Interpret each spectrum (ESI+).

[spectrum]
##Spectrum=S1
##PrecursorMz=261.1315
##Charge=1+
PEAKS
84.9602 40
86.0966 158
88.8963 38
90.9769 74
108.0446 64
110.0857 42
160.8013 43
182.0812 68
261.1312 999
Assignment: By mass alone: 108.0446 C6H6NO+, 86.0966 C5H12N+. Formula: undetermined. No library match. Observed at 1.0 min.

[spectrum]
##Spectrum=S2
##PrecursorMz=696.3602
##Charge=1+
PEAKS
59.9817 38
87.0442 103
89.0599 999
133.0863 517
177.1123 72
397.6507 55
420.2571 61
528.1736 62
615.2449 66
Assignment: Ranked ion formulas (unconfirmed): C35H54NO13+, score 0.61. If right, neutral C35H50O13, [M+NH4]+. Under C35H54NO13+: assigned ions: 528.1736 C23H30NO13+, 177.1123 C8H17O4+, 133.0863 C6H13O3+, 89.0599 C4H9O2+, 87.0442 C4H7O2+. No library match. Observed at 2.6 min.

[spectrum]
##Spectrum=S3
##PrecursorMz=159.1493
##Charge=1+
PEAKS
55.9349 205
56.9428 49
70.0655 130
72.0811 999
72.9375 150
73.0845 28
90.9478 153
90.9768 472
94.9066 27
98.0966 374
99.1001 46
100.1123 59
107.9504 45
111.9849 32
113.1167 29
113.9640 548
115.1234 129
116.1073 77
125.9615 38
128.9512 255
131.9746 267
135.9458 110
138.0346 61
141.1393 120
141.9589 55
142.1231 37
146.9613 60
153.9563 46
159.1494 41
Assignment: Likely formula C8H18N2O ([M+H]+, ion C8H19N2O+). Some main peaks are unassigned, so the spectrum may be mixed. Observed at 3.6 min.

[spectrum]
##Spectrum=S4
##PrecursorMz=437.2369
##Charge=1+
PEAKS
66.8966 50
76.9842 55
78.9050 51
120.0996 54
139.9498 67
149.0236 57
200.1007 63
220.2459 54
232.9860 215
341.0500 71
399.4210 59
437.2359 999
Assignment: The ion is C18H38NaO10+. Another ion of the same compound would help confirm this. Observed at 2.5 min.

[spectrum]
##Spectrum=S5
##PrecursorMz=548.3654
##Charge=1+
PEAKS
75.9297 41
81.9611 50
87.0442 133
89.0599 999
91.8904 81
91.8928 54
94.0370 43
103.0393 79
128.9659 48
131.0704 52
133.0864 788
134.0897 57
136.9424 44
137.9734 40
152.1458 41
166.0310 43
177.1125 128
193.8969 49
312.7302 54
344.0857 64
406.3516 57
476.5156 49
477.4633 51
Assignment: Likely formula C24H50O12 ([M+NH4]+, ion C24H54NO12+). Class: Organooxygen compounds. This scan alone may not settle the call. Observed at 2.7 min.
Peak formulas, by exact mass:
177.1125 C8H17O4+
133.0864 C6H13O3+
131.0704 C6H11O3+
103.0393 C4H7O3+
89.0599 C4H9O2+
87.0442 C4H7O2+
Candidates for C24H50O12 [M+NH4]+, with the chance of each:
OCCOCCOCCOCCOCCOCCCCOCCOCCOCCOCCOCCO (in silico) (8%)
CCC(COCCOCCOCCO)(COCCOCCOCCO)COCCOCCOCCO (5%)
other (87%)

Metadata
Organism or sample type: Homo sapiens
Acquired on: Q Exactive
Material: serum
Data set: U19 T1000 Serum Untargeted Metabolomics
Keywords: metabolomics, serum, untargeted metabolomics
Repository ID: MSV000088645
